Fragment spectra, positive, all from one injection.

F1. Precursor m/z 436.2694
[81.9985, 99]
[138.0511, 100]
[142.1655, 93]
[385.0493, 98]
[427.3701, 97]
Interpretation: Tentative composition C24H38NO6+. This ion alone may not settle the call. Much of the strong signal is not assigned to this ion. Retention time: 1323 s. Energy setting: 23.

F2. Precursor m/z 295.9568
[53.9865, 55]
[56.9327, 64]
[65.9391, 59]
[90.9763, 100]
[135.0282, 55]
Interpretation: Likely inorganic or metal-containing ion. Retention time: 1323 s. Energy setting: 23.

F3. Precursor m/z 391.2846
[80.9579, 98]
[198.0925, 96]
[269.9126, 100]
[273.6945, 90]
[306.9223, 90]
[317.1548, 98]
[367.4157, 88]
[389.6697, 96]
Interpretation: Tentative composition C24H39O4+. This ion alone may not settle the call. Much of the strong signal is not assigned to this ion. Retention time: 1325 s. Energy setting: 23.

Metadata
Source: Homo sapiens
Acquired on: Thermo Orbitrap Exploris 240
Preparation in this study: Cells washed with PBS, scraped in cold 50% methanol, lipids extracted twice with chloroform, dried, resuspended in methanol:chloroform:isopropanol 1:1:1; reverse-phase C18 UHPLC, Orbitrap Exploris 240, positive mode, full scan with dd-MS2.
Run details: strain: HFF-hTERT fibroblasts; material: cultured fibroblast cells; treatment: HCMV infection (TB40/E-GFP); time: 48 hours post infection
Dataset: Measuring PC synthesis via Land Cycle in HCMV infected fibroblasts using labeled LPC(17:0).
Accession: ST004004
